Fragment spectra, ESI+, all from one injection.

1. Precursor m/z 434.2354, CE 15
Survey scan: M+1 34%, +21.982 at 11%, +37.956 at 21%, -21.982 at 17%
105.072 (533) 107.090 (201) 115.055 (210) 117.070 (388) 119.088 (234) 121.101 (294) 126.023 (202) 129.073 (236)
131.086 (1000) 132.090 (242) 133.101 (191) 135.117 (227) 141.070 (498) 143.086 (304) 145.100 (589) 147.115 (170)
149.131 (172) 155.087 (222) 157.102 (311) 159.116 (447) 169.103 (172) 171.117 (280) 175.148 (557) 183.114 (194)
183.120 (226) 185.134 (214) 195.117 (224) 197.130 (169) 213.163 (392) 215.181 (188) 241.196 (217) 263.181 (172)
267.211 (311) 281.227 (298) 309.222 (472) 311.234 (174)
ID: Tentatively the lipid FA 22:7 amide of taurine (C24H35NO4S, [M+H]+). Elutes at 89 s.
Peak assignments: 309.222 C22H29O+ | 281.227 C21H29+ | 267.211 C20H27+ | 263.181 C20H23+ | 241.196 C18H25+ | 215.181 C16H23+ | 213.163 C16H21+ | 195.117 C15H15+ | 183.120 C11H19S+ | 175.148 C13H19+ | 171.117 C13H15+ | 169.103 C13H13+ | 157.102 C12H13+ | 143.086 C11H11+ | 141.070 C11H9+ | 135.117 C10H15+ | 133.101 C10H13+ | 131.086 C10H11+ | 129.073 C7H13S+ | 126.023 C2H8NO3S+ | 121.101 C9H13+ | 117.070 C9H9+ | 115.055 C9H7+

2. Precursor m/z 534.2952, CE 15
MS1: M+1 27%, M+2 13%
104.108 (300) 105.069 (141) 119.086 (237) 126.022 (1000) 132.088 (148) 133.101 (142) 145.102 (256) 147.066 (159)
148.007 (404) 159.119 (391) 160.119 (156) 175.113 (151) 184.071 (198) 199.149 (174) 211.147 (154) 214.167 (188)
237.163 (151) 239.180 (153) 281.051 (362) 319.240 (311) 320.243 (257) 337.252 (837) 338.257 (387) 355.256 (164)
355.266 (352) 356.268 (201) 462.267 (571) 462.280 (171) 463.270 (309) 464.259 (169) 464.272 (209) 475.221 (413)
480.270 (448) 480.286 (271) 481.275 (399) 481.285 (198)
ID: Likely the lipid LPC 16:0 (C24H50NO7P, [M+K]+). This scan alone may not settle the call. Elutes at 115 s.
Peak assignments: 480.286 C21H48KNO6P+ | 475.221 C21H41KO7P+ | 355.266 C22H38KN+• | 239.180 C18H23+ | 199.149 C15H19+ | 175.113 C12H15O+ | 147.066 C6H11O4+ | 145.102 C11H13+ | 133.101 C10H13+ | 119.086 C9H11+ | 105.069 C8H9+ | 104.108 C5H14NO+

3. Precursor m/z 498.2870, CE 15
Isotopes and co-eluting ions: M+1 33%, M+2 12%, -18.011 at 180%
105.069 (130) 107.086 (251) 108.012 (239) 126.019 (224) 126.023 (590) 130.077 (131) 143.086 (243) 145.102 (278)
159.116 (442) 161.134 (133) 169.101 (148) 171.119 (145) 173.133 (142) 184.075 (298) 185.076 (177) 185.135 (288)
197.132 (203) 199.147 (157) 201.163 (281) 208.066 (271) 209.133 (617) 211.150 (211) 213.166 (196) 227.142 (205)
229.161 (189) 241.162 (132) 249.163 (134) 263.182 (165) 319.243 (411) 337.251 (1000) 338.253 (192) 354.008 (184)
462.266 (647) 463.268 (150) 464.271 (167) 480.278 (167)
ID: Likely Taurocholic acid, CC(CCC(=O)NCCS(=O)(=O)O)C1CCC2C3C(O)CC4CC(O)CCC4(C)C3CC(O)C12C or a close isomer (C26H45NO7S, [M+H-H2O]+). Likely class: Steroids and steroid derivatives. Elutes at 171 s.
Peak assignments: 480.278 C26H42NO5S+ | 462.266 C26H40NO4S+ | 337.251 C24H33O+ | 319.243 C24H31+ | 249.163 C19H21+ | 241.162 C14H25OS+ | 229.161 C16H21O+ | 227.142 C16H19O+ | 213.166 C13H25S+ | 209.133 C16H17+ | 208.066 C7H14NO4S+ | 201.163 C15H21+ | 197.132 C15H17+ | 184.075 C12H10NO+ | 173.133 C13H17+ | 169.101 C13H13+ | 161.134 C12H17+ | 145.102 C11H13+ | 143.086 C11H11+ | 126.023 C2H8NO3S+ | 126.019 C5H4NO3+ | 108.012 C2H6NO2S+ | 107.086 C8H11+ | 105.069 C8H9+
Structure candidates for C26H45NO7S [M+H-H2O]+, most likely first: Taurocholic acid, CC(CCC(=O)NCCS(=O)(=O)O)C1CCC2C3C(O)CC4CC(O)CCC4(C)C3CC(O)C12C, p=44% | taurohyocholic acid, CC(CCC(=O)NCCS(=O)(=O)O)C1CCC2C3C(O)C(O)C4CC(O)CCC4(C)C3CCC12C, p=4% | not listed, p=52%

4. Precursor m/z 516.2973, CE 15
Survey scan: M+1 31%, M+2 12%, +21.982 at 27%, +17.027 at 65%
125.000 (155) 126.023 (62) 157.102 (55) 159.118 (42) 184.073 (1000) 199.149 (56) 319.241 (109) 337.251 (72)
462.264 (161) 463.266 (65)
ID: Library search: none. No formula scored well. Fragments with one fitting formula: 157.102 C12H13+. Elutes at 180 s.

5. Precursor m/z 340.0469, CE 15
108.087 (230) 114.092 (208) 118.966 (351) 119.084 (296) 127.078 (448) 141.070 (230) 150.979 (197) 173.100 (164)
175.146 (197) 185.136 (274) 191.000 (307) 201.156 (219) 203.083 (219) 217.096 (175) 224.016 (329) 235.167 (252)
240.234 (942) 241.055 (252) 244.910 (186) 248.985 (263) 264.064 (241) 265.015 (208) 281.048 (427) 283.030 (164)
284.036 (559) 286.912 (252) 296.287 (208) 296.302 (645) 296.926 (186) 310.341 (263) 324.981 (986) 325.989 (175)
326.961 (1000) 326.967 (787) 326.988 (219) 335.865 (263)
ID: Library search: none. No formula scored well. Losses from the precursor: C2H5NO2 to 265.015, C3H9NO2 to 248.985. Fragments with one fitting formula: 141.070 C11H9+, 114.092 C6H12NO+. Elutes at 301 s.

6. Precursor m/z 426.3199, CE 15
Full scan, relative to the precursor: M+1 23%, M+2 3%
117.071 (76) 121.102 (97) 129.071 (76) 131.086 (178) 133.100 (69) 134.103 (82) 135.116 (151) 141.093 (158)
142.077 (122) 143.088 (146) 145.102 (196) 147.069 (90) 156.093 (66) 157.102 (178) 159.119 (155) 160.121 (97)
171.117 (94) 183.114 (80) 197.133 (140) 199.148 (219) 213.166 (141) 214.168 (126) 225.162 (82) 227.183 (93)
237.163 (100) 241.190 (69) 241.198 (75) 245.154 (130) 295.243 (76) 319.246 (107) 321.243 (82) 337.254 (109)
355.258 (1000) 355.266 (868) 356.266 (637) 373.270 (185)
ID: Ion formula C24H44NO5+; adduct and structure open. Much of the strong signal is not assigned to this ion. Elutes at 344 s.

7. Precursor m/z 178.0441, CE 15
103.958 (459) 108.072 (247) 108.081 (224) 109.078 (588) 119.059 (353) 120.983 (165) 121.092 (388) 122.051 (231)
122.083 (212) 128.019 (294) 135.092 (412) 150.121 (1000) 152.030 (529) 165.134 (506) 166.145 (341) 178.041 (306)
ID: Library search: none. No formula scored well. The spectrum may be mixed. Elutes at 470 s.

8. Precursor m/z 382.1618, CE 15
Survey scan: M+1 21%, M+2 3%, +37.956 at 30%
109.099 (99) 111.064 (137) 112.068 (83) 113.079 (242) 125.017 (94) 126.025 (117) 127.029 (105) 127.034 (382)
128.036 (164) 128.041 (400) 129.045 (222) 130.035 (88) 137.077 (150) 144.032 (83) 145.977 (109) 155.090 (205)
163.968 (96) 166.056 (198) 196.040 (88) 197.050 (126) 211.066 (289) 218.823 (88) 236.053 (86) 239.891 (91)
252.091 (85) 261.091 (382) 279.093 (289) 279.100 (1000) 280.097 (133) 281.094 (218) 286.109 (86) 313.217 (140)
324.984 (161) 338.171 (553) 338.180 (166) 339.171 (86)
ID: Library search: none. No formula scored well. Fragments with one fitting formula: 129.045 C8H5N2+. Elutes at 482 s.

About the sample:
MS platform: Waters SYNAPT G2-S
